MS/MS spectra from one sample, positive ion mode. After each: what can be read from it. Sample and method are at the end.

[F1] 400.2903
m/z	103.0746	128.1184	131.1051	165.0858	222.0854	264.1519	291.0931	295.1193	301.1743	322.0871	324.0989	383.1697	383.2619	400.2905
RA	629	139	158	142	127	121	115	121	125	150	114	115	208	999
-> Precursor loses NH3 to 383.2619. It comes off at 3.8 min.

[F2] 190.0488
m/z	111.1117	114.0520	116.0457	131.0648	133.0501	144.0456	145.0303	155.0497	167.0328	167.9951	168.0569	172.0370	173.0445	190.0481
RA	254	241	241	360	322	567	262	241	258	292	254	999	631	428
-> Likely formula C10H7NO3 ([M+H]+, ion C10H8NO3+). Some main peaks are unassigned, so the spectrum may be mixed. It comes off at 2.9 min.

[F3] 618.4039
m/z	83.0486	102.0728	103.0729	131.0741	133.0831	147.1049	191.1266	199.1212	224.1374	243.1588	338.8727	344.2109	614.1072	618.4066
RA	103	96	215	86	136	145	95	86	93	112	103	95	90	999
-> Best ion formula, uncertain: C28H60NO13+. The call may need more than this one scan. It comes off at 4.2 min.

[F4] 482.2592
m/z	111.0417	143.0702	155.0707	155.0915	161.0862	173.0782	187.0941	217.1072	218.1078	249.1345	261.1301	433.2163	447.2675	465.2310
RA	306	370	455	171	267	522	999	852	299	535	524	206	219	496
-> Precursor loses NH3 to 465.2310. It comes off at 4.1 min.

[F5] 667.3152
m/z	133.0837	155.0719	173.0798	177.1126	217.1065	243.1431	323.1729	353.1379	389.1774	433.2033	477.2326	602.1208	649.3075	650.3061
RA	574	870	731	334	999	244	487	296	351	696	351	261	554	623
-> Best ion formula, uncertain: C28H48N6NaO9S+. The call may need more than this one scan. It comes off at 4.3 min.

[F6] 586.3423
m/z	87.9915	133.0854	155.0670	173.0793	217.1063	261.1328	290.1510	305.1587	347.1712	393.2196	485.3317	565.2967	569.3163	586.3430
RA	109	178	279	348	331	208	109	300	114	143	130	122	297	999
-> Precursor loses NH3 to 569.3163. It comes off at 3.8 min.

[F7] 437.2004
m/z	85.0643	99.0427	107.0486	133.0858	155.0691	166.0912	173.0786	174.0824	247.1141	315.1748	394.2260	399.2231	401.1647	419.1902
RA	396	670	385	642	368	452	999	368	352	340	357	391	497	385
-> Precursor loses H2O to 419.1902. It comes off at 3.3 min.

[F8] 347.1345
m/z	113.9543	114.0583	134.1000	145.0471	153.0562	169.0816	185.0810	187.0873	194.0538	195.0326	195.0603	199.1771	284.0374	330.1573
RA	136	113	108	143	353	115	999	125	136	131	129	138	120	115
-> Likely formula C15H22O9 ([M+H]+, ion C15H23O9+). Some main peaks are unassigned, so the spectrum may be mixed. It comes off at 2.2 min.

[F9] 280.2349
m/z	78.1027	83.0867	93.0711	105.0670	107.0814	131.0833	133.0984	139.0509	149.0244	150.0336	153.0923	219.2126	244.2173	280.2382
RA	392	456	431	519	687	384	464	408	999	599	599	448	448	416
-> Best ion formula, uncertain: C18H31O2+. What was isolated is the M+1 isotope of that ion. It comes off at 6.6 min.

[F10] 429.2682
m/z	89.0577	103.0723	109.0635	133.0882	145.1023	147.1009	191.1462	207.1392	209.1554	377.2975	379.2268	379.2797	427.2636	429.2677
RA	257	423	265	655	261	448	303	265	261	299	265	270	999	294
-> Best ion formula, uncertain: C19H41O10+. The call may need more than this one scan. Some main peaks are unassigned, so the spectrum may be mixed. It comes off at 4.1 min.

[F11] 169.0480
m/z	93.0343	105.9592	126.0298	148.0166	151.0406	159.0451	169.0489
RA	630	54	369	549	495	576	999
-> Composition C8H9O4+; not identified further. This scan alone may not settle the call. It comes off at 2.3 min.

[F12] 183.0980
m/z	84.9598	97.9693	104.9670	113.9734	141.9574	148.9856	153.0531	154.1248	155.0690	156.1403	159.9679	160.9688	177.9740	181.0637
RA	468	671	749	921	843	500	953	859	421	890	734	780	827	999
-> Best ion formula, uncertain: C8H16NaO3+. Another ion of the same compound would help confirm this. Some main peaks are unassigned, so the spectrum may be mixed. It comes off at 2.8 min.

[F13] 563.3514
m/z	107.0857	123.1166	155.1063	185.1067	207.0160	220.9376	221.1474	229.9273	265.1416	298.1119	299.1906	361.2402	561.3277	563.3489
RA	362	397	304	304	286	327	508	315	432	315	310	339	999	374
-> Small ions: 123.1166 C9H15+, 107.0857 C8H11+. It comes off at 5.2 min.

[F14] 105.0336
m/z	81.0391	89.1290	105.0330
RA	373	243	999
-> Best ion formula, uncertain: C7H5O+. This scan alone may not settle the call. It comes off at 5.6 min.

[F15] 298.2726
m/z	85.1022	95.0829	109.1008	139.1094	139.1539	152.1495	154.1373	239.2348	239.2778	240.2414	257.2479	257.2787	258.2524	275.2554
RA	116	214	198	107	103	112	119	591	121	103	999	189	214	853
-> Best ion formula, uncertain: C18H36NO2+. Some main peaks are unassigned, so the spectrum may be mixed. It comes off at 7.9 min.

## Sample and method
Organism: Homo sapiens
Instrument: maXis
Study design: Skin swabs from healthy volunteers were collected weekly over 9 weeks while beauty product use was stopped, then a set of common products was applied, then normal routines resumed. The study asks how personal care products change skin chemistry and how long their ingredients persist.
Treatment: personal products resumed
Clinical group: healthy
Method: C18 positive ESI, maXis Q-TOF
Time: week 8.5
Material: skin swab, Face
Title: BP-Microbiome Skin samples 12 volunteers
